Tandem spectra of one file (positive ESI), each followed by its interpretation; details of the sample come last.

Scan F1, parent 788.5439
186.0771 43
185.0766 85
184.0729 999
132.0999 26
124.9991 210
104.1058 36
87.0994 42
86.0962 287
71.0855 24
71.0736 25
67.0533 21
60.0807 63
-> Probably PS 36:2, C42H78NO10P, as [M+H]+. Elutes at 7.8 min.
Annotated peaks: 124.9991 C2H6O4P+; 86.0962 C5H12N+; 60.0807 C3H10N+

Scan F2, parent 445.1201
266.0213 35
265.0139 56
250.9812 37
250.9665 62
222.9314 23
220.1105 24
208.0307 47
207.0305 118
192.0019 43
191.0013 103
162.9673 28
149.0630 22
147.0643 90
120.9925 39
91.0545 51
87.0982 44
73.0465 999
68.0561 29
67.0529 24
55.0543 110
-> Likely siloxane background ion. Elutes at 7.9 min.

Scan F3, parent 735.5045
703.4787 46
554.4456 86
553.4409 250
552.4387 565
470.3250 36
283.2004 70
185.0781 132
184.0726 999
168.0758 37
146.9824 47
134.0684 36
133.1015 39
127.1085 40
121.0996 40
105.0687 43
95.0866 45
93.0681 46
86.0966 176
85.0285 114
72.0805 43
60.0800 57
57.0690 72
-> Tentative composition C39H73N2NaO7P+. Elutes at 7.7 min.
Annotated peaks: 703.4787 C38H69N2NaO6P+ (loss of CH4O); 146.9824 C2H5NaO4P+; 86.0966 C5H12N+; 85.0285 C4H5O2+; 72.0805 C4H10N+; 60.0800 C3H10N+; 57.0690 C4H9+

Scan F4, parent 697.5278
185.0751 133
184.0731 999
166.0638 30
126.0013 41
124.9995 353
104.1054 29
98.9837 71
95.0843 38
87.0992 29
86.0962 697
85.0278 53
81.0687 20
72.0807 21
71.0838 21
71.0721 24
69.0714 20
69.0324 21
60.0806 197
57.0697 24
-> C39H74N2O6P+; most likely C39H73N2O6P as [M+H]+. No structure assigned. Elutes at 8.1 min.
Annotated peaks: 124.9995 C2H6O4P+; 98.9837 H4O4P+; 86.0962 C5H12N+; 85.0278 C4H5O2+; 60.0806 C3H10N+

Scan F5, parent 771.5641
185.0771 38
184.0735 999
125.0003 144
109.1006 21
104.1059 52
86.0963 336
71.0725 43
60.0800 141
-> Tentative composition C42H80N2O8P+. Elutes at 7.9 min.
Annotated peaks: 125.0003 C2H6O4P+; 86.0963 C5H12N+; 60.0800 C3H10N+

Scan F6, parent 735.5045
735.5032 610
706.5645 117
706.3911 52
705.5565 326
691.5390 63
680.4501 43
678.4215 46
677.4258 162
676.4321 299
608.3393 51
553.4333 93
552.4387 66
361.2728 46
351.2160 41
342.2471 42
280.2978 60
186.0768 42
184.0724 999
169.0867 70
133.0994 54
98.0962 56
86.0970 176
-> Tentative composition C39H73N2NaO7P+. A better scan would help confirm this. Elutes at 7.7 min.
Annotated peaks: 735.5032 C39H73N2NaO7P+ (precursor); 677.4258 C35H63N2NaO7P+ (loss of C4H10); 676.4321 C36H64NNaO7P+ (loss of C3H9N); 98.0962 C6H12N+; 86.0970 C5H12N+

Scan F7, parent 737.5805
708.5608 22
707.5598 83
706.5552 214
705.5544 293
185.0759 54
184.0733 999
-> Probably PC 31:0, C39H78NO8P, as [M+NH4]+. Elutes at 7.9 min.
Annotated peaks: 705.5544 C38H78N2O7P+ (loss of CH4O)

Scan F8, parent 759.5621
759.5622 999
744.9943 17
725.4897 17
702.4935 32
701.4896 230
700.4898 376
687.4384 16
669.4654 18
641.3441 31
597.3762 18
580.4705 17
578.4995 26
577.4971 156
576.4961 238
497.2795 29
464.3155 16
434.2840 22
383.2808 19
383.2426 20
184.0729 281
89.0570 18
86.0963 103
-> Tentatively the lipid SM 34:0;O4 (C39H81N2O8P, [M+Na]+). Elutes at 8.0 min.
Annotated peaks: 759.5622 C39H81N2NaO8P+ (precursor); 700.4898 C36H72NNaO8P+ (loss of C3H9N); 464.3155 C23H47NO6P+; 86.0963 C5H12N+

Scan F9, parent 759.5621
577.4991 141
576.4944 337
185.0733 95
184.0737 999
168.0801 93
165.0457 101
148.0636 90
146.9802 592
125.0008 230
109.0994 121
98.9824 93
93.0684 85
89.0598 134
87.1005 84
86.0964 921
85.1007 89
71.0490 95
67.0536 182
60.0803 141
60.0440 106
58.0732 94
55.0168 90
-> Tentative composition C39H81N2NaO8P+. Likely class: Sphingolipids. A better scan would help confirm this. Elutes at 7.9 min.
Annotated peaks: 576.4944 C34H67NNaO4+; 168.0801 C12H10N+; 86.0964 C5H12N+; 85.1007 C6H13+; 71.0490 C4H7O+; 67.0536 C5H7+; 60.0803 C3H10N+; 60.0440 C2H6NO+; 55.0168 C3H3O+

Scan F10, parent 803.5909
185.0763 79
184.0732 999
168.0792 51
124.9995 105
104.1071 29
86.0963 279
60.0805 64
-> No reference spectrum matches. No formula scored well. By mass alone: 86.0963 C5H12N+, 60.0805 C3H10N+. Elutes at 7.8 min.

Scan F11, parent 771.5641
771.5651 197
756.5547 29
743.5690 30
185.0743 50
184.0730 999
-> Probably PC 34:4, C42H76NO8P, as [M+NH4]+. Elutes at 7.8 min.

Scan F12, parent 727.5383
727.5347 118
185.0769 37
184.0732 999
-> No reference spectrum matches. Formula candidates: C40H76N2O7P+ 0.42. Elutes at 7.9 min.

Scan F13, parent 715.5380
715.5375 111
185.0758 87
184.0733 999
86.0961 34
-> Tentative composition C39H76N2O7P+. Elutes at 8.1 min.

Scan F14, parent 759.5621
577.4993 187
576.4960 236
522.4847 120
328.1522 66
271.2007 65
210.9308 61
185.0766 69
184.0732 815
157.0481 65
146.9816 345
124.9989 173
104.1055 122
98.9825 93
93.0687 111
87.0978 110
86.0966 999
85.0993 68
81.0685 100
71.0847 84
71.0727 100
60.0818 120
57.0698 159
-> Tentative composition C39H81N2NaO8P+. Another ion of the same compound would help confirm this. Elutes at 8.0 min.
Annotated peaks: 522.4847 C31H65NNaO3+; 271.2007 C14H27N2O3+; 146.9816 C2H5NaO4P+; 86.0966 C5H12N+; 71.0847 C5H11+; 57.0698 C4H9+

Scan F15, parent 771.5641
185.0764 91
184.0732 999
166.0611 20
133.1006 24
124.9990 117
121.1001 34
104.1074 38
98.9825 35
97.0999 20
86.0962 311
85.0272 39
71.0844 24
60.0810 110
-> Tentative composition C42H80N2O8P+. Elutes at 7.8 min.
Annotated peaks: 86.0962 C5H12N+; 60.0810 C3H10N+

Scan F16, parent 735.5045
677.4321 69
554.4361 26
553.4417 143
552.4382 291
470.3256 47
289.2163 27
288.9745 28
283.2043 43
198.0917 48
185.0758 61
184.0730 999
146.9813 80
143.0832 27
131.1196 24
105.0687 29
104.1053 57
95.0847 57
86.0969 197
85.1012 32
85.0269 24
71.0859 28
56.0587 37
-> Tentative composition C39H73N2NaO7P+. Elutes at 7.7 min.
Annotated peaks: 198.0917 C13H12NO+; 146.9813 C2H5NaO4P+; 95.0847 C7H11+; 86.0969 C5H12N+

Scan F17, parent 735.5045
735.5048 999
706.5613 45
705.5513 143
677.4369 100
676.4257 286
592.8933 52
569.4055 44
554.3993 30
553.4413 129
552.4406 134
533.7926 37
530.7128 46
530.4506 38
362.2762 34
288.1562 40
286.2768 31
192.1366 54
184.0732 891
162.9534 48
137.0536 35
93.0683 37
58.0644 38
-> Tentative composition C39H73N2NaO7P+. A better scan would help confirm this. Elutes at 7.6 min.
Annotated peaks: 735.5048 C39H73N2NaO7P+ (precursor); 677.4369 C36H65NNaO7P+•; 192.1366 C10H19NNaO+; 162.9534 C2N2O5P+; 58.0644 C3H8N+

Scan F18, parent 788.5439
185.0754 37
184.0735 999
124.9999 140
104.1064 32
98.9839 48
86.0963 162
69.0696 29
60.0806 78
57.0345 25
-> Probably PS 36:2, C42H78NO10P, as [M+H]+. Elutes at 7.7 min.
Annotated peaks: 124.9999 C2H6O4P+; 98.9839 H4O4P+; 86.0963 C5H12N+; 60.0806 C3H10N+

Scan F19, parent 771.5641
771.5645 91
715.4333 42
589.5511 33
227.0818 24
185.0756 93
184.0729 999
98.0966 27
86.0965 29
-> Probably PC 34:4, C42H76NO8P, as [M+NH4]+. Elutes at 7.7 min.

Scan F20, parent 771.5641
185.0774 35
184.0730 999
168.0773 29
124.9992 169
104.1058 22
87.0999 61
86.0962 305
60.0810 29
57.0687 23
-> Tentative composition C42H80N2O8P+. Elutes at 7.8 min.
Annotated peaks: 124.9992 C2H6O4P+; 86.0962 C5H12N+

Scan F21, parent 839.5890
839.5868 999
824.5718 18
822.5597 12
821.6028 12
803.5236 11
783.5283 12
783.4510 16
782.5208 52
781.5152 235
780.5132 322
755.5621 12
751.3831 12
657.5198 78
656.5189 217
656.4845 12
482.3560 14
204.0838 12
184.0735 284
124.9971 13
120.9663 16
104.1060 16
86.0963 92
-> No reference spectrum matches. No formula scored well. Precursor loses C3H9N to 780.5132. By mass alone: 86.0963 C5H12N+. Elutes at 8.1 min.

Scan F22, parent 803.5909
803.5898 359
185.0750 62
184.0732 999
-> Tentative composition C43H84N2O9P+. Elutes at 7.7 min.

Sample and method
Organism: Tunicata
Mass spectrometer: 6545 Q-TOF LC/MS
Preparation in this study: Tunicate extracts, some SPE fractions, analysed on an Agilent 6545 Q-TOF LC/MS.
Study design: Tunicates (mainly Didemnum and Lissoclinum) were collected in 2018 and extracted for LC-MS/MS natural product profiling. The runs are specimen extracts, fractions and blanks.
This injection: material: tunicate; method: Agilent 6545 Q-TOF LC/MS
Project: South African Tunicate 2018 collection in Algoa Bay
